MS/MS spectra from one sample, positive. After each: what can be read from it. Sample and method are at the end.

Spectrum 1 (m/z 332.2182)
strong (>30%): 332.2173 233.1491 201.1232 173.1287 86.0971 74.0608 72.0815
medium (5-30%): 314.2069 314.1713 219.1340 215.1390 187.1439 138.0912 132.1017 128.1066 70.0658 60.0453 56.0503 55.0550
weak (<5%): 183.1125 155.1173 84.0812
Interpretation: Small ions: 173.1287 C8H17N2O2+, 138.0912 C8H12NO+, 132.1017 C6H14NO2+. No formula scored well. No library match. Retention time: 2.0 min.

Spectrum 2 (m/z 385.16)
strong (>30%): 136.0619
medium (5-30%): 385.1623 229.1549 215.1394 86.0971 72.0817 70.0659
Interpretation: Small ions: 136.0619 C5H6N5+, 86.0971 C5H12N+. Commonly read as 136.0619 (protonated adenine), though other structures fit. No formula scored well. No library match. Retention time: 2.1 min.

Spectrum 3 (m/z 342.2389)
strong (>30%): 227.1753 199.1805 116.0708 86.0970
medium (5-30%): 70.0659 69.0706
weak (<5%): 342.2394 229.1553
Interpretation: Small ions: 116.0708 C5H10NO2+, 86.0970 C5H12N+. Commonly read as 86.0970 (leucine or isoleucine immonium), though other structures fit. No formula scored well. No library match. Retention time: 2.0 min.

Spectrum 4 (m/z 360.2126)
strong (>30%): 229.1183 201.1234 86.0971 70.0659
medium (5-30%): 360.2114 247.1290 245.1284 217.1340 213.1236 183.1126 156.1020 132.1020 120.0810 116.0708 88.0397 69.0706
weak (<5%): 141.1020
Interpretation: Small ions: 156.1020 C8H14NO2+, 132.1020 C6H14NO2+, 120.0810 C8H10N+, 116.0708 C5H10NO2+, 88.0397 C3H6NO2+, 86.0971 C5H12N+. Commonly read as 86.0971 (leucine or isoleucine immonium), though other structures fit. No formula scored well. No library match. Retention time: 2.2 min.

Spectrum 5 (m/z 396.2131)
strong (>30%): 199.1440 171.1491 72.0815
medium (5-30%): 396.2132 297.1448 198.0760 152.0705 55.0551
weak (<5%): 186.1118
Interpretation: Small ions: 171.1491 C9H19N2O+, 152.0705 C8H10NO2+. No formula scored well. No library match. Retention time: 2.0 min.

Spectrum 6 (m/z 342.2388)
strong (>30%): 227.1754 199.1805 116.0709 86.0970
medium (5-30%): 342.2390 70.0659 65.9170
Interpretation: Small ions: 116.0709 C5H10NO2+, 86.0970 C5H12N+. Commonly read as 86.0970 (leucine or isoleucine immonium), though other structures fit. No formula scored well. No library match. Retention time: 2.0 min.

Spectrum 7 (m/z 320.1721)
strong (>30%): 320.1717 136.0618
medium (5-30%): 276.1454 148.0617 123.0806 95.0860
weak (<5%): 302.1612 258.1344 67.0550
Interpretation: Small ions: 148.0617 C6H6N5+, 136.0618 C5H6N5+, 123.0806 C8H11O+, 95.0860 C7H11+. Commonly read as 136.0618 (protonated adenine), though other structures fit. No formula scored well. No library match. Retention time: 1.9 min.

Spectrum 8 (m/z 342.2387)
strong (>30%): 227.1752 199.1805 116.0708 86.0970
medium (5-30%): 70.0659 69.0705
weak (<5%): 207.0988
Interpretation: Small ions: 116.0708 C5H10NO2+, 86.0970 C5H12N+. Commonly read as 86.0970 (leucine or isoleucine immonium), though other structures fit. No formula scored well. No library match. Retention time: 1.9 min.

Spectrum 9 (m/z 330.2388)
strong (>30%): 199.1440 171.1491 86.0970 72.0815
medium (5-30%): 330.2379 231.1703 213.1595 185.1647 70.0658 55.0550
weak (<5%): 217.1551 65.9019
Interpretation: Small ions: 171.1491 C9H19N2O+, 86.0970 C5H12N+. Commonly read as 86.0970 (leucine or isoleucine immonium), though other structures fit. No formula scored well. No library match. Retention time: 2.1 min.

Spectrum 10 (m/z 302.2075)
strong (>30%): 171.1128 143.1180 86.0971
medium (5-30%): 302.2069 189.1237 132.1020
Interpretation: Small ions: 171.1128 C8H15N2O2+, 143.1180 C7H15N2O+, 132.1020 C6H14NO2+. No formula scored well. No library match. Retention time: 2.2 min.

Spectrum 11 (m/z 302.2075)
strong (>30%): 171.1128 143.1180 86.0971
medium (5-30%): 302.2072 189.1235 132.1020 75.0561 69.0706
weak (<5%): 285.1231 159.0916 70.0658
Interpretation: Small ions: 171.1128 C8H15N2O2+, 143.1180 C7H15N2O+, 132.1020 C6H14NO2+, 86.0971 C5H12N+. Commonly read as 86.0971 (leucine or isoleucine immonium), though other structures fit. No formula scored well. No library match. Retention time: 2.1 min.

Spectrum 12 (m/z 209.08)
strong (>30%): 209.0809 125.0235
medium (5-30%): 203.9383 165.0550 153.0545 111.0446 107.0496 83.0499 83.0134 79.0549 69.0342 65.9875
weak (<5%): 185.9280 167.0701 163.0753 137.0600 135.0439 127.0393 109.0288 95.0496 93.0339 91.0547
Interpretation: Small ions: 153.0545 C8H9O3+, 137.0600 C8H9O2+, 127.0393 C6H7O3+, 125.0235 C6H5O3+, 111.0446 C6H7O2+, 109.0288 C6H5O2+, 107.0496 C7H7O+, 95.0496 C6H7O+, 93.0339 C6H5O+, 91.0547 C7H7+. No formula scored well. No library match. Retention time: 2.1 min.

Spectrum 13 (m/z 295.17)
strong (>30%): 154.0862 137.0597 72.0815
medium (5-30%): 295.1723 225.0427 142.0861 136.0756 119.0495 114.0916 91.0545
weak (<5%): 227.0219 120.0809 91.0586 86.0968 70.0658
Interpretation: Small ions: 114.0916 C6H12NO+, 91.0545 C7H7+. No formula scored well. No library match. Retention time: 2.0 min.

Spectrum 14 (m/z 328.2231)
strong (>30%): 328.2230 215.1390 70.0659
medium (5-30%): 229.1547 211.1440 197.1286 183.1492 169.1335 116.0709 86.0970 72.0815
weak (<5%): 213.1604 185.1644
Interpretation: Small ions: 169.1335 C9H17N2O+, 116.0709 C5H10NO2+, 86.0970 C5H12N+. No formula scored well. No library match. Retention time: 1.9 min.

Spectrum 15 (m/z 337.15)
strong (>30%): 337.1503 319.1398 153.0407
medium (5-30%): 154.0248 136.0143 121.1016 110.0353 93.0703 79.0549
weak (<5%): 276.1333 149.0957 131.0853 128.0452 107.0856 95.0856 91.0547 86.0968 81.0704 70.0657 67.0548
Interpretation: Small ions: 121.1016 C9H13+, 110.0353 C4H4N3O+, 93.0703 C7H9+. No formula scored well. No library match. Retention time: 2.1 min.

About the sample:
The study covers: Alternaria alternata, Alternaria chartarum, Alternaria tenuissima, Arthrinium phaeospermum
Acquired on: Q Exactive Plus
Study design: Untargeted metabolomics of environmental fungal strains isolated from the region, grown in culture. Culture medium blanks are included alongside the strains for comparison.
Preparation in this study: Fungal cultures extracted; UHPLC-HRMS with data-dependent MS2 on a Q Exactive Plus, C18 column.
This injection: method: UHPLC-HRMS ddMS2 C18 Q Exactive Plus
Project: environmental fungi dataset 01
